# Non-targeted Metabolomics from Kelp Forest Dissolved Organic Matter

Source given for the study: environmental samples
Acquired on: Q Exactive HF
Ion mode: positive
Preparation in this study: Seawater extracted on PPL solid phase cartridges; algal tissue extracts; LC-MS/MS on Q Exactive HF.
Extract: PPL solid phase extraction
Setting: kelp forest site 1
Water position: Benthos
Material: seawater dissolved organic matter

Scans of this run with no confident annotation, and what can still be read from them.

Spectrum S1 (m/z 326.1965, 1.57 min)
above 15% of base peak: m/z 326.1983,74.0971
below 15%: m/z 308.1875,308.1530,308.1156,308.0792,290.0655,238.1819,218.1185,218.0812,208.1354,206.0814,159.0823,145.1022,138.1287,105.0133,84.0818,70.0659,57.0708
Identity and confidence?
Composition C17H28NO5+; not identified further. This scan alone may not settle the call.

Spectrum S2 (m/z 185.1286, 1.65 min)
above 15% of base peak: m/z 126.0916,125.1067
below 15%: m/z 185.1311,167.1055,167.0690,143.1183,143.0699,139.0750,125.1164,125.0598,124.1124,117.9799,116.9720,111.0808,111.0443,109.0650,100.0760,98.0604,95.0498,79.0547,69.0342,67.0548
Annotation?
Likely N-[3-(2-oxopyrrolidin-1-yl)propyl]acetamide, CC(=O)NCCCN1CCCC1=O (C9H16N2O2, [M+H]+). (p = 0.74).
Possible structures for C9H16N2O2 [M+H]+ (probability): N-[3-(2-oxopyrrolidin-1-yl)propyl]acetamide, CC(=O)NCCCN1CCCC1=O: 0.74; other: 0.26
Peak assignments: 98.0604 C5H8NO+ loss of C4H9NO; 100.0760 C5H10NO+ loss of C4H7NO; 111.0443 C6H7O2+ loss of C3H10N2; 125.0598 C7H9O2+ loss of C2H8N2; 125.1067 C7H13N2+ loss of C2H4O2; 126.0916 C7H12NO+ loss of C2H5NO; 143.1183 C7H15N2O+ loss of C2H2O

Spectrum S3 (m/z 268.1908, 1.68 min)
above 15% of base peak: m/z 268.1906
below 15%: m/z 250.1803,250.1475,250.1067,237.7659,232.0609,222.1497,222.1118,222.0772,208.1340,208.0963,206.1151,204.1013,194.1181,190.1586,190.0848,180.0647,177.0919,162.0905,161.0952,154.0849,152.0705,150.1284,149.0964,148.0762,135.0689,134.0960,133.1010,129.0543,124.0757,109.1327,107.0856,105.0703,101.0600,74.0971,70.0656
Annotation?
Composition C15H26NO3+; not identified further. (p = 0.98).
Peak assignments: 70.0656 C4H8N+; 74.0971 C4H12N+; 101.0600 C5H9O2+; 105.0703 C8H9+; 107.0856 C8H11+; 124.0757 C7H10NO+; 129.0543 C6H9O3+; 133.1010 C10H13+; 134.0960 C9H12N+; 135.0689 C8H9NO+•; 149.0964 C10H13O+; 150.1284 C10H16N+; 152.0705 C8H10NO2+; 190.1586 C13H20N+ loss of C2H6O3; 194.1181 C11H16NO2+ loss of C4H10O; 208.1340 C12H18NO2+ loss of C3H8O; 222.1497 C13H20NO2+ loss of C2H6O; 250.1803 C15H24NO2+ loss of H2O; 268.1906 C15H26NO3+ (precursor)

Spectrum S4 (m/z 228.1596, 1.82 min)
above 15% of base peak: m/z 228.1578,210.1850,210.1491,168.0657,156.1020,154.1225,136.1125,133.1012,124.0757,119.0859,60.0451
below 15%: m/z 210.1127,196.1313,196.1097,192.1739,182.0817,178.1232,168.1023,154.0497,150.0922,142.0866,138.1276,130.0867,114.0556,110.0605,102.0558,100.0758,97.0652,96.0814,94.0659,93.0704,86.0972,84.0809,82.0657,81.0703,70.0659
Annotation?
Mass differences fit H2O to 210.1491. Candidate ion formulas, none certain: C12H22NO3+ (score 0.93, explains 59%). The first would be C12H21NO3 as [M+H]+. Assuming C12H22NO3+: peaks explained: 210.1491 C12H20NO2+, 178.1232 C11H16NO+, 168.1023 C9H14NO2+, 156.1020 C8H14NO2+, 154.1225 C9H16NO+, 150.0922 C9H12NO+, 142.0866 C7H12NO2+, 138.1276 C9H16N+, 136.1125 C9H14N+, 133.1012 C10H13+, 130.0867 C6H12NO2+, 124.0757 C7H10NO+, 119.0859 C9H11+, 114.0556 C5H8NO2+, 110.0605 C6H8NO+, 102.0558 C4H8NO2+, 100.0758 C5H10NO+, 97.0652 C6H9O+, 96.0814 C6H10N+, 94.0659 C6H8N+, 93.0704 C7H9+, 86.0972 C5H12N+, 84.0809 C5H10N+, 82.0657 C5H8N+, 81.0703 C6H9+, 70.0659 C4H8N+, 60.0451 C2H6NO+.

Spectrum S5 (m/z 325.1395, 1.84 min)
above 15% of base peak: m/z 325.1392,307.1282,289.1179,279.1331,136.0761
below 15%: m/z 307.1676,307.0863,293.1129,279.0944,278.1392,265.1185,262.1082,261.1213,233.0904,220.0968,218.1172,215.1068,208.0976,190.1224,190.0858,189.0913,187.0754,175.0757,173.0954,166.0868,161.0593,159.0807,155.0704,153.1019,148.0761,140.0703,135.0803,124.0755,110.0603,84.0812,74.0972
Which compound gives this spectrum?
Composition C15H21N2O6+; not identified further. (p = 0.98).
Peak assignments: 74.0972 C4H12N+; 84.0812 C5H10N+; 110.0603 C6H8NO+; 124.0755 C7H10NO+; 135.0803 C9H11O+; 136.0761 C8H10NO+; 140.0703 C7H10NO2+; 148.0761 C9H10NO+; 153.1019 C8H13N2O+; 155.0704 C8H11O3+; 159.0807 C11H11O+; 161.0593 C10H9O2+; 166.0868 C9H12NO2+; 175.0757 C11H11O2+; 187.0754 C12H11O2+; 189.0913 C12H13O2+; 190.0858 C11H12NO2+; 190.1224 C12H16NO+; 208.0976 C11H14NO3+; 215.1068 C14H15O2+; 218.1172 C13H16NO2+; 220.0968 C12H14NO3+; 262.1082 C14H16NO4+ loss of CH5NO2; 265.1185 C13H17N2O4+ loss of C2H4O2; 325.1392 C15H21N2O6+ (precursor)

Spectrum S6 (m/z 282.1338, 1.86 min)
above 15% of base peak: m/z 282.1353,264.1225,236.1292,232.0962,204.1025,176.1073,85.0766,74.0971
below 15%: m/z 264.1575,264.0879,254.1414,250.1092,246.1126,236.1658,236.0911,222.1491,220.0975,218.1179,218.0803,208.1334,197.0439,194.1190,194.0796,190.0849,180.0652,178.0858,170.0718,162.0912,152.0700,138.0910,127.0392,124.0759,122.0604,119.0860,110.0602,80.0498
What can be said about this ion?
Likely formula C14H19NO5 ([M+H]+, ion C14H20NO5+).

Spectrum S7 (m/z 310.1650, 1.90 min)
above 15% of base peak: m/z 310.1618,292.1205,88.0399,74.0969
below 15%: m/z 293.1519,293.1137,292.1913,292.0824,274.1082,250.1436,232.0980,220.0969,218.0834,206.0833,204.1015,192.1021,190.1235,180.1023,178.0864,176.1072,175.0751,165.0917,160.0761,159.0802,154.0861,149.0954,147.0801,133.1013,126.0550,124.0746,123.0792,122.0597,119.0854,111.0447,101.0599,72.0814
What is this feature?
Mass differences fit C2H4O2 to 250.1436. Fragments with one fitting formula: 165.0917 C10H13O2+, 133.1013 C10H13+, 126.0550 C6H8NO2+, 119.0854 C9H11+, 111.0447 C6H7O2+, 101.0599 C5H9O2+, 88.0399 C3H6NO2+, 74.0969 C4H12N+, 72.0814 C4H10N+.

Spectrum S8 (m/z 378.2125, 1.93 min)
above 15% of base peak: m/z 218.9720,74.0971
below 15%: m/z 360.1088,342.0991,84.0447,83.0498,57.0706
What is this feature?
Best ion formula, uncertain: C17H32NO8+. This ion alone may not settle the call. (p = 0.60).
Peak assignments: 57.0706 C4H9+; 74.0971 C4H12N+; 83.0498 C5H7O+; 84.0447 C4H6NO+

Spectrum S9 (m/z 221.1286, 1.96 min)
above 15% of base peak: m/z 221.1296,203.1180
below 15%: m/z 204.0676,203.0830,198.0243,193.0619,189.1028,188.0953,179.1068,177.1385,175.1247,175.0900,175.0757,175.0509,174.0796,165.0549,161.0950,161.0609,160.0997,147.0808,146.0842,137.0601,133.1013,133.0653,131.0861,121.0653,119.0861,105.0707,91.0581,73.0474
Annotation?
Likely formula C12H16N2O2 ([M+H]+, ion C12H17N2O2+). (p = 0.86).
Peak assignments: 105.0707 C8H9+; 147.0808 C10H11O+ loss of C2H6N2O; 161.0609 C10H9O2+ loss of C2H8N2; 175.0757 C11H11O2+ loss of CH6N2; 189.1028 C11H13N2O+ loss of CH4O; 203.1180 C12H15N2O+ loss of H2O; 221.1296 C12H17N2O2+ (precursor)

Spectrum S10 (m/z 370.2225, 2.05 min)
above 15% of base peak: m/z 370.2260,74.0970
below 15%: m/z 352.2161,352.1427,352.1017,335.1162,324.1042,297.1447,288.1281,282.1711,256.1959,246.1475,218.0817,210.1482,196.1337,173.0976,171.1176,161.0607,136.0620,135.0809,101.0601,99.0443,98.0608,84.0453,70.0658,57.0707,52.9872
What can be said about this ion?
Fragments with one fitting formula: 136.0620 C5H6N5+, 135.0809 C9H11O+, 101.0601 C5H9O2+, 99.0443 C5H7O2+, 74.0970 C4H12N+, 70.0658 C4H8N+. Possible markers: 136.0620 (protonated adenine). Candidate ion formulas, none certain: C19H32NO6+ (score 0.27, explains 38%).

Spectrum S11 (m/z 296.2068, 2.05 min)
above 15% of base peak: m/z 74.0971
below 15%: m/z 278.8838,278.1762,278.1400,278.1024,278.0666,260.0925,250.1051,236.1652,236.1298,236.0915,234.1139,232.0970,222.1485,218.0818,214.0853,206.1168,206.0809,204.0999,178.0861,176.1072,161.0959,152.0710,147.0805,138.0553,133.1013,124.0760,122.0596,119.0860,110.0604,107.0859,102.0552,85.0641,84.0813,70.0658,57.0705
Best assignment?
Fragments with one fitting formula: 74.0971 C4H12N+, 57.0705 C4H9+. Candidate ion formulas, none certain: C13H30NO6+ (score 0.33, explains 36%).

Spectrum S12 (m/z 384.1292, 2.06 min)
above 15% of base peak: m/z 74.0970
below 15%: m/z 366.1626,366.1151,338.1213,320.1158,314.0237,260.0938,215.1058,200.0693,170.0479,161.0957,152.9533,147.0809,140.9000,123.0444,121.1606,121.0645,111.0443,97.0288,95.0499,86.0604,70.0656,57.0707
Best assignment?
Fragments with one fitting formula: 123.0444 C7H7O2+, 111.0443 C6H7O2+, 97.0288 C5H5O2+, 95.0499 C6H7O+, 86.0604 C4H8NO+, 74.0970 C4H12N+, 70.0656 C4H8N+.

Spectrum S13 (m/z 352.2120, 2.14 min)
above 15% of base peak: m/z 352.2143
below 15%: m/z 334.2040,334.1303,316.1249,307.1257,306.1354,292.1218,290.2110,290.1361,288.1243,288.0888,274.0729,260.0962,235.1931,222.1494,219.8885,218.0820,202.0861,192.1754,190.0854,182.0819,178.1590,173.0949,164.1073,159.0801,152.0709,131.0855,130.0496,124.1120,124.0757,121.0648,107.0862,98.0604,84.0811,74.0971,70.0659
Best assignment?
Composition C19H30NO5+; not identified further.

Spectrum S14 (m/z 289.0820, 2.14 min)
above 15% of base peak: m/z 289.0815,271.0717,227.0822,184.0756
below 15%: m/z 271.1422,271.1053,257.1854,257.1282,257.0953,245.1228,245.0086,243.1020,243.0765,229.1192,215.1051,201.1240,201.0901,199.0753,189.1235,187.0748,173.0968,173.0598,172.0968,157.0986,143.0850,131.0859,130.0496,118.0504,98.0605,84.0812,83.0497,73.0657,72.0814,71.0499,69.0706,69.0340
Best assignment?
Best ion formula, uncertain: C14H13N2O5+. (p = 0.80).
Peak assignments: 98.0605 C5H8NO+; 173.0598 C11H9O2+; 184.0756 C12H10NO+; 227.0822 C13H11N2O2+ loss of CH2O3; 271.0717 C14H11N2O4+ loss of H2O; 289.0815 C14H13N2O5+ (precursor)

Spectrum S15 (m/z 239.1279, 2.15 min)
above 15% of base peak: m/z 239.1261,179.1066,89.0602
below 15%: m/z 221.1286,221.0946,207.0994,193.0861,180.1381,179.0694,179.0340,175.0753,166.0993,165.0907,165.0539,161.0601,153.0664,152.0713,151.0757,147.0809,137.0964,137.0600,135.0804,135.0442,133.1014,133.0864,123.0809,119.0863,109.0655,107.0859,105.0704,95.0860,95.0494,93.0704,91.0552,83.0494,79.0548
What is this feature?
Mass differences fit C2H6O to 193.0861, C2H4O2 to 179.1066, C5H8O4 to 107.0859. Candidate ion formulas, none certain: C13H19O4+ (score 0.59, explains 72%). The first would be C13H18O4 as [M+H]+. Assuming C13H19O4+: peaks explained: 193.0861 C11H13O3+, 179.1066 C11H15O2+, 175.0753 C11H11O2+, 165.0907 C10H13O2+, 161.0601 C10H9O2+, 151.0757 C9H11O2+, 147.0809 C10H11O+, 137.0964 C9H13O+, 137.0600 C8H9O2+, 135.0804 C9H11O+, 135.0442 C8H7O2+, 133.1014 C10H13+, 133.0864 C6H13O3+, 123.0809 C8H11O+, 119.0863 C9H11+, 109.0655 C7H9O+, 107.0859 C8H11+, 105.0704 C8H9+, 95.0860 C7H11+, 95.0494 C6H7O+, 93.0704 C7H9+, 91.0552 C7H7+, 89.0602 C4H9O2+, 83.0494 C5H7O+, 79.0548 C6H7+. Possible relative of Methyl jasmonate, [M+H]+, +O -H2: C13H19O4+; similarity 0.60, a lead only.

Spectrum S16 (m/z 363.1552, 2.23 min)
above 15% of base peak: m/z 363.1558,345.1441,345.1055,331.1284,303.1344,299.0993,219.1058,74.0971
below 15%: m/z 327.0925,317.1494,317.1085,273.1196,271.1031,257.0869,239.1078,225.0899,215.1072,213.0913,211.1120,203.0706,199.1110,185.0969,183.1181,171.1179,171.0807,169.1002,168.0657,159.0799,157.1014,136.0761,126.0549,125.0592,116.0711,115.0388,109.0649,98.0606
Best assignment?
Best ion formula, uncertain: C18H23N2O6+. (p = 0.81).
Peak assignments: 74.0971 C4H12N+; 98.0606 C5H8NO+; 109.0649 C7H9O+; 115.0388 C5H7O3+; 116.0711 C5H10NO2+; 125.0592 C7H9O2+; 126.0549 C6H8NO2+; 136.0761 C8H10NO+; 157.1014 C12H13+; 159.0799 C11H11O+; 168.0657 C8H10NO3+; 171.0807 C12H11O+; 171.1179 C13H15+; 183.1181 C14H15+; 185.0969 C13H13O+; 203.0706 C12H11O3+; 211.1120 C15H15O+; 213.0913 C14H13O2+; 215.1072 C14H15O2+; 219.1058 C16H13N+•; 239.1078 C16H15O2+; 303.1344 C16H19N2O4+ loss of C2H4O2; 317.1494 C17H21N2O4+ loss of CH2O2; 363.1558 C18H23N2O6+ (precursor)
